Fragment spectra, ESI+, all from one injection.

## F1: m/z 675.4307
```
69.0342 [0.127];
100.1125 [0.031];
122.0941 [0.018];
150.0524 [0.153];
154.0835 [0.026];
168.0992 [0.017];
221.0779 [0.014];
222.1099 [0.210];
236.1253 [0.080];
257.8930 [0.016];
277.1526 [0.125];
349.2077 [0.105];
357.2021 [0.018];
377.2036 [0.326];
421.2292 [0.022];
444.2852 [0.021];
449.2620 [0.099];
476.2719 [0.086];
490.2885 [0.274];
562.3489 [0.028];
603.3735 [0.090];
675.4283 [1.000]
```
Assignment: Best ion formula, uncertain: C34H60N4NaO8+. Retention 7.7 min.
Peaks:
  675.4283: C34H60N4NaO8+ precursor
  490.2885: C24H41N3NaO6+ (C10H19NO2 lost)
  476.2719: C23H39N3NaO6+ (C11H21NO2 lost)
  357.2021: C17H29N2O6+
  277.1526: C13H22N2NaO3+
  168.0992: C7H15NNaO2+
  154.0835: C6H13NNaO2+
  150.0524: C6H9NNaO2+
  122.0941: C6H13NNa+
  100.1125: C6H14N+
  69.0342: C4H5O+

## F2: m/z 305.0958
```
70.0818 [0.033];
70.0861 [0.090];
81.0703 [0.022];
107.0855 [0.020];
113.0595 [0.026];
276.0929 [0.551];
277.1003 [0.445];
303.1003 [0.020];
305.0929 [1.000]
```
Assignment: Precursor loses CO to 277.1003. Formula candidates: C15H17N2O3S+ (75% of fragment height). If right, neutral C15H16N2O3S, [M+H]+. Under C15H17N2O3S+: assigned ions: 277.1003 C14H17N2O2S+, 113.0595 C6H9O2+. Retention 7.9 min.

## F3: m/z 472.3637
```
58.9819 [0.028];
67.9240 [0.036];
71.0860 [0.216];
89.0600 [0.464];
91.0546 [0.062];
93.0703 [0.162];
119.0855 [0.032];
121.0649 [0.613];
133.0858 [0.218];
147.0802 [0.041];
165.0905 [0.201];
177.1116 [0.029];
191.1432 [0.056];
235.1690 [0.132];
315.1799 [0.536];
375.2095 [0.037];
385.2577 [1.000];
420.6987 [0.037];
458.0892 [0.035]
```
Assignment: Best ion formula, uncertain: C26H50NO6+. Retention 7.3 min.
Peaks:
  385.2577: C21H37O6+ (C5H13N lost)
  315.1799: C16H27O6+ (C10H23N lost)
  235.1690: C15H23O2+
  191.1432: C13H19O+
  165.0905: C10H13O2+
  147.0802: C10H11O+
  121.0649: C8H9O+
  93.0703: C7H9+
  91.0546: C7H7+
  71.0860: C5H11+

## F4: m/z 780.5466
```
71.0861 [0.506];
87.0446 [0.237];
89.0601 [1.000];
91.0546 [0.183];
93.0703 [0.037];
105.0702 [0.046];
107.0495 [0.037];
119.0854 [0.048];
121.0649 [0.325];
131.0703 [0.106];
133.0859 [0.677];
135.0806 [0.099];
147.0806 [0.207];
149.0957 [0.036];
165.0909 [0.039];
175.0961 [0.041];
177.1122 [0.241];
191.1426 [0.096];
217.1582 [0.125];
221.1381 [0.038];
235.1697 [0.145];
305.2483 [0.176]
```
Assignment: [M+NH4]+ of C40H74O13; best candidate, uncertain: CCC(C)(C)c1ccc(OCCOCCOCCOCCOCCOCCOCCOCCOCCOCCOCCOCCO)c(C(C)(C)CC)c1. Retention 7.2 min.
Candidates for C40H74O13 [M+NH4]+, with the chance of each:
  0.64 CCC(C)(C)c1ccc(OCCOCCOCCOCCOCCOCCOCCOCCOCCOCCOCCOCCO)c(C(C)(C)CC)c1
  0.36 not listed
Peaks:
  305.2483: C20H33O2+
  235.1697: C15H23O2+
  217.1582: C15H21O+
  191.1426: C13H19O+
  177.1122: C8H17O4+
  175.0961: C8H15O4+
  147.0806: C10H11O+
  135.0806: C9H11O+
  133.0859: C6H13O3+
  131.0703: C6H11O3+
  121.0649: C8H9O+
  119.0854: C9H11+
  105.0702: C8H9+
  91.0546: C7H7+
  89.0601: C4H9O2+
  87.0446: C4H7O2+
  71.0861: C5H11+

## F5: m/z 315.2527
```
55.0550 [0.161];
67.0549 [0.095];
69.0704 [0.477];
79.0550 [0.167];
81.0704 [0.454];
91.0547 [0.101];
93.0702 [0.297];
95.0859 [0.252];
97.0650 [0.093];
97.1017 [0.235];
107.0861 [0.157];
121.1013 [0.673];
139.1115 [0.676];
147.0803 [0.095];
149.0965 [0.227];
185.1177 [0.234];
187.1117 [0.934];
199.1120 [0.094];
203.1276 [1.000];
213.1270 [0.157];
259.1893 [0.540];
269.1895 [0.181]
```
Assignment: Tentatively Dibutyl sebacate, CCCCOC(=O)CCCCCCCCC(=O)OCCCC or a related isomer (C18H34O4, [M+H]+). Retention 8.1 min.
Candidates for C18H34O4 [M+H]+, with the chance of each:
  0.15 Dibutyl sebacate, CCCCOC(=O)CCCCCCCCC(=O)OCCCC
  0.05 1-O-butyl 10-O-(2-methylpropyl) decanedioate, CCCCOC(=O)CCCCCCCCC(=O)OCC(C)C
  0.80 not listed
Peaks:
  203.1276: C10H19O4+ (C8H16 lost)
  185.1177: C10H17O3+ (C8H18O lost)
  149.0965: C10H13O+ (C8H22O3 lost)
  147.0803: C10H11O+ (C8H24O3 lost)
  139.1115: C9H15O+ (C9H20O3 lost)
  121.1013: C9H13+ (C9H22O4 lost)
  107.0861: C8H11+
  97.1017: C7H13+
  97.0650: C6H9O+
  95.0859: C7H11+
  93.0702: C7H9+
  91.0547: C7H7+
  81.0704: C6H9+
  79.0550: C6H7+
  69.0704: C5H9+
  67.0549: C5H7+
  55.0550: C4H7+

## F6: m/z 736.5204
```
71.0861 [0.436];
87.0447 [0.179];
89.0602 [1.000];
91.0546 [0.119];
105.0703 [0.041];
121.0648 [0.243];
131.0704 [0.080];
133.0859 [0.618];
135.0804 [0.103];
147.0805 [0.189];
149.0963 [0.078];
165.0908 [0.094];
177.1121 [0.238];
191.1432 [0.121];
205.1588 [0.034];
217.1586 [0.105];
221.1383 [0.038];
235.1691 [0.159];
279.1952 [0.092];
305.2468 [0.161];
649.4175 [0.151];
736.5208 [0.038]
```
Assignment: Formula candidates: C38H74NO12+ (100% of fragment height). Under C38H74NO12+: assigned ions: 649.4175 C33H61O12+, 305.2468 C20H33O2+, 279.1952 C17H27O3+, 235.1691 C15H23O2+, 217.1586 C15H21O+, 191.1432 C13H19O+, 177.1121 C8H17O4+, 165.0908 C10H13O2+, 149.0963 C10H13O+, 147.0805 C10H11O+, 135.0804 C9H11O+, 133.0859 C6H13O3+, 131.0704 C6H11O3+, 121.0648 C8H9O+, 105.0703 C8H9+, 91.0546 C7H7+, 89.0602 C4H9O2+, 87.0447 C4H7O2+, 71.0861 C5H11+. Retention 7.2 min.

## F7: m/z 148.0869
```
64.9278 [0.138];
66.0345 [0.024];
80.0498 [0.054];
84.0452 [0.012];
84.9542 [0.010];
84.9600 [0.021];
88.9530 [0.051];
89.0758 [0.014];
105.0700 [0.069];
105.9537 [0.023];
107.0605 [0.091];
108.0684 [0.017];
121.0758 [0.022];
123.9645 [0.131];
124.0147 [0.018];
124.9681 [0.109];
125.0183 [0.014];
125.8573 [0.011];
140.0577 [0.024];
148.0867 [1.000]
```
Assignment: Ion formula C8H10N3+; adduct and structure open. Retention 12.2 min.

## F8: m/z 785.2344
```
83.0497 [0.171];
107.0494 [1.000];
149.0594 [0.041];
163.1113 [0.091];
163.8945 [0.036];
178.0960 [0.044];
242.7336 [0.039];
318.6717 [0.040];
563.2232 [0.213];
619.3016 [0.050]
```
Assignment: Fragments with one fitting formula: 107.0494 C7H7O+, 83.0497 C5H7O+. Retention 10.5 min.

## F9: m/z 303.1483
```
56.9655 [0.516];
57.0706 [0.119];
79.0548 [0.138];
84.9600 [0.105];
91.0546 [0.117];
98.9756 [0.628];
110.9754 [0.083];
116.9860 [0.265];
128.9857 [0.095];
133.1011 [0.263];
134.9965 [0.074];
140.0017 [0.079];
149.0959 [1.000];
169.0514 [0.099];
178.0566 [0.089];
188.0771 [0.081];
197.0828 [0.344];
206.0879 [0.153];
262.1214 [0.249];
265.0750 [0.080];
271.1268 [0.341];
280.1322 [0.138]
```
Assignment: Fragments with one fitting formula: 133.1011 C10H13+, 91.0546 C7H7+, 79.0548 C6H7+, 57.0706 C4H9+. Retention 7.5 min.

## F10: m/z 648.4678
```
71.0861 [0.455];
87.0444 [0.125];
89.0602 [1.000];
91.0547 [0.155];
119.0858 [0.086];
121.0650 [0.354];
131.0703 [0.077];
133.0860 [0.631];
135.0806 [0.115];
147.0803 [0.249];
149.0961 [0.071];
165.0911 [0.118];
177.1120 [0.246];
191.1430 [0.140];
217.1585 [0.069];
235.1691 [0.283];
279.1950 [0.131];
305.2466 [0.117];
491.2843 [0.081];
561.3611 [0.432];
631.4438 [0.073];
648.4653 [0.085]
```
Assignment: [M+NH4]+ of C34H62O10; best candidate, uncertain: CCC(C)(C)c1ccc(OCCOCCOCCOCCOCCOCCOCCOCCOCCO)c(C(C)(C)CC)c1. Retention 7.2 min.
Candidates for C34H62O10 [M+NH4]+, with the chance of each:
  0.68 CCC(C)(C)c1ccc(OCCOCCOCCOCCOCCOCCOCCOCCOCCO)c(C(C)(C)CC)c1
  0.32 not listed
Peaks:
  648.4653: C34H66NO10+ precursor
  631.4438: C34H63O10+ (NH3 lost)
  491.2843: C24H43O10+ (C10H23N lost)
  305.2466: C20H33O2+
  279.1950: C17H27O3+
  235.1691: C15H23O2+
  217.1585: C15H21O+
  191.1430: C13H19O+
  165.0911: C10H13O2+
  149.0961: C10H13O+
  147.0803: C10H11O+
  135.0806: C9H11O+
  131.0703: C6H11O3+
  121.0650: C8H9O+
  119.0858: C9H11+
  91.0547: C7H7+
  87.0444: C4H7O2+
  71.0861: C5H11+

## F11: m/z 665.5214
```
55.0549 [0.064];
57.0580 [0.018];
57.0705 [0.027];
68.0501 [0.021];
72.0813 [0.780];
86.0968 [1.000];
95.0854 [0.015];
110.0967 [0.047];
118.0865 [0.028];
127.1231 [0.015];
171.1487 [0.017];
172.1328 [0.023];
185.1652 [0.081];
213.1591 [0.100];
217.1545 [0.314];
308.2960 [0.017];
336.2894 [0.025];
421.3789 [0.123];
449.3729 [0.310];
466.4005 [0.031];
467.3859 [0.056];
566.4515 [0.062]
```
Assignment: Best ion formula, uncertain: C37H69N4O6+. Retention 8.9 min.
Peaks:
  566.4515: C32H60N3O5+ (C5H9NO lost)
  467.3859: C27H51N2O4+ (C10H18N2O2 lost)
  449.3729: C27H49N2O3+
  421.3789: C26H49N2O2+
  217.1545: C10H21N2O3+
  213.1591: C11H21N2O2+
  185.1652: C10H21N2O+
  110.0967: C7H12N+
  86.0968: C5H12N+
  72.0813: C4H10N+
  55.0549: C4H7+

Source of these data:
Acquired on: Q Exactive Plus
Study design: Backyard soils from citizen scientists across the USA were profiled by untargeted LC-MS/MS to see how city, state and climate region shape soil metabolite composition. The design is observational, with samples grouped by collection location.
Sample metadata: extract: methanol/dichloromethane/ethyl acetate/acetonitrile 1:1:1:1; state: OK; material: backyard soil; setting: city: Oklahoma City; method: C18 reverse phase, positive mode, Q Exactive Plus
Title: Universtiy of Oklahoma USA soils 2019
